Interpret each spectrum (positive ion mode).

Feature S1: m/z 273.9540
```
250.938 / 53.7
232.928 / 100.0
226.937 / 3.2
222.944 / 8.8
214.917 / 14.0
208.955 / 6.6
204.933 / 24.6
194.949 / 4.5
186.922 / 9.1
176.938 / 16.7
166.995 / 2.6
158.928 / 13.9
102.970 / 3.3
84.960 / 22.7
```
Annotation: Likely inorganic or metal-containing ion. Estimated probability 0.80. RT 3.9 min.

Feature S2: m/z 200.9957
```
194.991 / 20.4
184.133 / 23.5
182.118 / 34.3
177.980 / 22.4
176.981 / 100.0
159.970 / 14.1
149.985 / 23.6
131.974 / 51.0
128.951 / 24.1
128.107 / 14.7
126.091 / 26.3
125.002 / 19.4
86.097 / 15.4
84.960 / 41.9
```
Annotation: Likely inorganic or metal-containing ion. This scan alone may not settle the call. Estimated probability 0.78. RT 3.9 min.

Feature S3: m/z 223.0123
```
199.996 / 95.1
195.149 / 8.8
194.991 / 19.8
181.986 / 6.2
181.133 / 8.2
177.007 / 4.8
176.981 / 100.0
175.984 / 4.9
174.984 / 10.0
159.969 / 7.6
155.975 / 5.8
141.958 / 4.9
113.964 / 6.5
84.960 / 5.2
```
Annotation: Likely inorganic or metal-containing ion. Estimated probability 0.80. RT 3.9 min.

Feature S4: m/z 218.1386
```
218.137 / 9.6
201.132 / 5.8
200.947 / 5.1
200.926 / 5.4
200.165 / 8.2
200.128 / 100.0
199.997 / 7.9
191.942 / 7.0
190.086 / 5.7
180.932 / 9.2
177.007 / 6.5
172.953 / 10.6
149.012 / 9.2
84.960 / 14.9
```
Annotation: Neutral losses: H2O to 200.128. Ion formula probably C10H20NO4+. Estimated probability 0.86. RT 3.9 min.

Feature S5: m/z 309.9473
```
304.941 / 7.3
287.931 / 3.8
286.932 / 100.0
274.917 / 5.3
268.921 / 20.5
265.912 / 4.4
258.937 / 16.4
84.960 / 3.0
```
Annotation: Likely inorganic or metal-containing ion. Estimated probability 0.80. RT 3.9 min.

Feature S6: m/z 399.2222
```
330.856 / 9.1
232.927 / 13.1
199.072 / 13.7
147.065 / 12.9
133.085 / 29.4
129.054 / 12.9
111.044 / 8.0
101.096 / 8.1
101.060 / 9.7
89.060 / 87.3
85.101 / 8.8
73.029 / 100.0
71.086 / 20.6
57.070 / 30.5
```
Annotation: Fragments: 147.065 C6H11O4+, 133.085 C6H13O3+, 89.060 C4H9O2+, 73.029 C3H5O2+, 71.086 C5H11+, 57.070 C4H9+. Ion formula probably C17H35O10+. Estimated probability 0.63. RT 3.9 min.
Ranked candidates for C17H34O10 [M+H]+: O=C(O)CCOCCOCCOCCOCCOCCOCCOCCO: 36%; not listed: 64%

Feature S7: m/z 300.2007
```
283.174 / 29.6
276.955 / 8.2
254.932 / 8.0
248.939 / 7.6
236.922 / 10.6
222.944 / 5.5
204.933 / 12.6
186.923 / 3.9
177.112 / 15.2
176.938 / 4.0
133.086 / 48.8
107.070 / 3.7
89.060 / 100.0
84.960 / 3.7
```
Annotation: Neutral losses: NH3 to 283.174. Likely Hexaethylene glycol, OCCOCCOCCOCCOCCOCCO (C12H26O7, [M+NH4]+). This scan alone may not settle the call. Estimated probability 0.77. RT 3.9 min.
Ranked candidates for C12H26O7 [M+NH4]+: Hexaethylene glycol, OCCOCCOCCOCCOCCOCCO: 77%; not listed: 23%

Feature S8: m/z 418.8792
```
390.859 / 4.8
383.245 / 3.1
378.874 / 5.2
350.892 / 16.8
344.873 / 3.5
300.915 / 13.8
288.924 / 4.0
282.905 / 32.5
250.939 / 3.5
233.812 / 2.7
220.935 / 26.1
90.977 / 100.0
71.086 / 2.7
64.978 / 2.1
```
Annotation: Likely inorganic or metal-containing ion. Estimated probability 0.80. RT 3.9 min.

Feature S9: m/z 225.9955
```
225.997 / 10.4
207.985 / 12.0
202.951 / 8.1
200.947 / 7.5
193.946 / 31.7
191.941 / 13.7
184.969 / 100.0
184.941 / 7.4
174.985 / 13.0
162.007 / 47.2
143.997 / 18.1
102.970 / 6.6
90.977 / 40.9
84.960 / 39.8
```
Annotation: Likely inorganic or metal-containing ion. Estimated probability 0.80. RT 4.0 min.

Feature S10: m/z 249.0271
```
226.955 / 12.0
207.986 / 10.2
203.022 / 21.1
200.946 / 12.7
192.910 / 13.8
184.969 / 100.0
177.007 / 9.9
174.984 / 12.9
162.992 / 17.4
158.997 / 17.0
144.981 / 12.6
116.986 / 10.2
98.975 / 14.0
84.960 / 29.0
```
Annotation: Likely inorganic or metal-containing ion. Estimated probability 0.80. RT 4.0 min.

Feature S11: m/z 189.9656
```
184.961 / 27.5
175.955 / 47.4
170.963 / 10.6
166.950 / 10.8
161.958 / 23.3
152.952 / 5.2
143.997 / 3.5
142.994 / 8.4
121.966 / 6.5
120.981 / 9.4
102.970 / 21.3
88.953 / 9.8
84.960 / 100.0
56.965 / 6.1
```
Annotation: Likely inorganic or metal-containing ion. Estimated probability 0.80. RT 4.0 min.

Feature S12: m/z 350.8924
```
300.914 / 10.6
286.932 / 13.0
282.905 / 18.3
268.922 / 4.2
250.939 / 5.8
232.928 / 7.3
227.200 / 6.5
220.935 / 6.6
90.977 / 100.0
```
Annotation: Likely inorganic or metal-containing ion. Estimated probability 0.80. RT 4.0 min.

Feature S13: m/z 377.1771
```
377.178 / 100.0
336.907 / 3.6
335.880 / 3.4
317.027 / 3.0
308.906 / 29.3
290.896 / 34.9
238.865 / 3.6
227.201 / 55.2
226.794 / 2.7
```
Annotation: Ion formula probably C15H30NaO9+. Another ion of the same compound would help confirm this. RT 4.0 min.

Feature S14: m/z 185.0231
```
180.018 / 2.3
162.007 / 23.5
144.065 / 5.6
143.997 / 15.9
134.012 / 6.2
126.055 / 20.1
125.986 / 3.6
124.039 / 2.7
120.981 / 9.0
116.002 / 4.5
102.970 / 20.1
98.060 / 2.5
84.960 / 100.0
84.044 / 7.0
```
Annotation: Likely calcium adduct ion: CaC5H9N2O3+. Estimated probability 0.68. RT 4.0 min.

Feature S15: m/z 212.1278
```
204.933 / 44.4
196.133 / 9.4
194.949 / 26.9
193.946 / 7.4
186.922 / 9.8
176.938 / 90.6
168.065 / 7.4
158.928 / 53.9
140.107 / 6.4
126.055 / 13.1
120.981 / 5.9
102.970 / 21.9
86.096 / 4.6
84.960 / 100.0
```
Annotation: Ion formula probably C11H18NO3+. This scan alone may not settle the call. Much of the strong signal is not assigned to this ion. RT 4.0 min.

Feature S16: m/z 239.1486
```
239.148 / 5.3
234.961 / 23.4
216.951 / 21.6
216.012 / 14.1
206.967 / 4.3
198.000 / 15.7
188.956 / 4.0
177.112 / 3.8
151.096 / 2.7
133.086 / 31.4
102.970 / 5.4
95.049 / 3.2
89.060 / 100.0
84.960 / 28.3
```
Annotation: Likely pentaethylene glycol, OCCOCCOCCOCCOCCO (C10H22O6, [M+H]+). Estimated probability 0.87. RT 4.0 min.
Ranked candidates for C10H22O6 [M+H]+: pentaethylene glycol, OCCOCCOCCOCCOCCO: 87%; not listed: 13%

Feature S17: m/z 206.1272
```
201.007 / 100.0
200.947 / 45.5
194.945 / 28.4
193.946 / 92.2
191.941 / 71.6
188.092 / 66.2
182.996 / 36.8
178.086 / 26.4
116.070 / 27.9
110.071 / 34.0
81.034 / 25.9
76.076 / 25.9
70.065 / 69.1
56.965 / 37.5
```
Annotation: Small ions: 110.071 C5H8N3+, 81.034 C5H5O+, 70.065 C4H8N+. Commonly read as 110.071 (histidine immonium), 70.065 (proline immonium), though other structures fit. Formula: undetermined. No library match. RT 4.1 min.

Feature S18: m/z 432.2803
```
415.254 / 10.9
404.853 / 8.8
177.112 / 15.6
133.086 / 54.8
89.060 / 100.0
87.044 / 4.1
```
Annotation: Neutral losses: NH3 to 415.254. Main product ions: 133.086 C6H13O3+, 89.060 C4H9O2+. Likely Nonaethylene glycol, OCCOCCOCCOCCOCCOCCOCCOCCOCCO (C18H38O10, [M+NH4]+). Estimated probability 0.87. RT 4.1 min.
Ranked candidates for C18H38O10 [M+NH4]+: Nonaethylene glycol, OCCOCCOCCOCCOCCOCCOCCOCCOCCO: 87%; not listed: 13%

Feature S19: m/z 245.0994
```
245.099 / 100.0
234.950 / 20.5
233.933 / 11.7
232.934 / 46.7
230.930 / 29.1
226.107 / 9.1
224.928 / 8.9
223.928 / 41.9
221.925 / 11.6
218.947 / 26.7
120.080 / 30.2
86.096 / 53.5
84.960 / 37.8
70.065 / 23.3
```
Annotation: Small ions: 120.080 C8H10N+, 86.096 C5H12N+, 70.065 C4H8N+. Commonly read as 120.080 (phenylalanine immonium), 86.096 (leucine or isoleucine immonium), 70.065 (proline immonium), though other structures fit. Formula: undetermined. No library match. RT 4.1 min.

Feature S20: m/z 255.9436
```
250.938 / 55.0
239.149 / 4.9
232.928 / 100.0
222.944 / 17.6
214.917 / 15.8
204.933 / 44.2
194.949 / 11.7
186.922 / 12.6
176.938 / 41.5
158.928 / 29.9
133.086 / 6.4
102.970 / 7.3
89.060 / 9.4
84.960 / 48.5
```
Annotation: Likely inorganic or metal-containing ion. Estimated probability 0.80. RT 4.1 min.

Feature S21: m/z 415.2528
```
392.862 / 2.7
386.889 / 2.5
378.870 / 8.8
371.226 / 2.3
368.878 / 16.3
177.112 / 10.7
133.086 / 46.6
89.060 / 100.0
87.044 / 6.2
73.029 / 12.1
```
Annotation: Tentatively Nonaethylene glycol, OCCOCCOCCOCCOCCOCCOCCOCCOCCO (C18H38O10, [M+H]+). Estimated probability 0.60. RT 4.1 min.
Ranked candidates for C18H38O10 [M+H]+: Nonaethylene glycol, OCCOCCOCCOCCOCCOCCOCCOCCOCCO: 60%; not listed: 40%

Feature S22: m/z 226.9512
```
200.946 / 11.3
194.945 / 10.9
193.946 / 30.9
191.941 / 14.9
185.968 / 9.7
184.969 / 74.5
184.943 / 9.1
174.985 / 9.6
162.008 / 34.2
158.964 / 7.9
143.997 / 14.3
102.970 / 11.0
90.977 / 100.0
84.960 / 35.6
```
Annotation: Likely inorganic or metal-containing ion. Estimated probability 0.80. RT 4.1 min.

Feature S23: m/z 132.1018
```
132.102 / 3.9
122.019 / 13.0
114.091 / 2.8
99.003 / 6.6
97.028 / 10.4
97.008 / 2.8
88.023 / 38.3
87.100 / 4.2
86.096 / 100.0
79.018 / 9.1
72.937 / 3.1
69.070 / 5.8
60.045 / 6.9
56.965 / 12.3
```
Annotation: Neutral losses: CH2O2 to 86.096. [M+H]+ of C6H13NO2; a weak lead is Leucine, CC(C)CC(N)C(=O)O or something close to it. Class: Carboxylic acids and derivatives. Estimated probability 0.50. RT 4.1 min.
Ranked candidates for C6H13NO2 [M+H]+: Leucine, CC(C)CC(N)C(=O)O: 50%; Isoleucine, CCC(C)C(N)C(=O)O: 8%; Norleucine, CCCCC(N)C(=O)O: 3%; not listed: 39%

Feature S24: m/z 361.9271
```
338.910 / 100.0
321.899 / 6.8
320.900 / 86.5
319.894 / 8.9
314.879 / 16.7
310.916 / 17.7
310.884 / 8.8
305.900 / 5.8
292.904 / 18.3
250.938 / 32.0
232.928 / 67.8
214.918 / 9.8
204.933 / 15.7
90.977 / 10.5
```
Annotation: Likely inorganic or metal-containing ion. Estimated probability 0.80. RT 4.1 min.

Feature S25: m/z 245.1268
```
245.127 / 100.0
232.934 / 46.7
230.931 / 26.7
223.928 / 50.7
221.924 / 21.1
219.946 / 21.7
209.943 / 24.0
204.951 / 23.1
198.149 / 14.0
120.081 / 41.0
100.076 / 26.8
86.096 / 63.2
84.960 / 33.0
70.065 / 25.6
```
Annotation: Small ions: 120.081 C8H10N+, 100.076 C5H10NO+, 86.096 C5H12N+. Commonly read as 120.081 (phenylalanine immonium), 86.096 (leucine or isoleucine immonium), though other structures fit. Formula: undetermined. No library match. RT 4.1 min.

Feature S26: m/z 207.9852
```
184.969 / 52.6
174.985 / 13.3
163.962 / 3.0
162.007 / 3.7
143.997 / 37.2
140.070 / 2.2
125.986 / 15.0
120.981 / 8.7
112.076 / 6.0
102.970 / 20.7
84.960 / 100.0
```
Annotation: Likely inorganic or metal-containing ion. Estimated probability 0.80. RT 4.1 min.

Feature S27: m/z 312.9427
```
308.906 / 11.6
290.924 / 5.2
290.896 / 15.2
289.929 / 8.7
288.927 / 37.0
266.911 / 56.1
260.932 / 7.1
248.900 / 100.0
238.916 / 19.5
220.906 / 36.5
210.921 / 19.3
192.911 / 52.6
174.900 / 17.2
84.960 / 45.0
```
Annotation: Likely inorganic or metal-containing ion. Estimated probability 0.80. RT 4.2 min.

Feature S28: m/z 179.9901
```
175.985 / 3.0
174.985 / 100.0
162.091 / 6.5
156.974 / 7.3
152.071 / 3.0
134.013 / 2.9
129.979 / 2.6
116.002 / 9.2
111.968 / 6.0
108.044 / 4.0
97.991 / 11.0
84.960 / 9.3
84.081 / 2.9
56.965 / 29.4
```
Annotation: Likely calcium adduct ion: CaC5H6N3S+. Estimated probability 0.62. RT 4.2 min.

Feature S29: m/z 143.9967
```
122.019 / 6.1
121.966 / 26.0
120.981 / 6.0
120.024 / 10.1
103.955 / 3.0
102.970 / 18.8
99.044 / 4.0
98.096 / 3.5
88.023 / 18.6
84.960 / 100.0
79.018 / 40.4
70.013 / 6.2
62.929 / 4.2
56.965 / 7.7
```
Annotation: Likely inorganic or metal-containing ion. This scan alone may not settle the call. Estimated probability 0.78. RT 4.2 min.

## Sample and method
MS platform: Q Exactive
Study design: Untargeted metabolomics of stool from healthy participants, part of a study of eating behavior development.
Run type: blank
Method: C18 RP-UHPLC, Q Exactive, positive mode
Data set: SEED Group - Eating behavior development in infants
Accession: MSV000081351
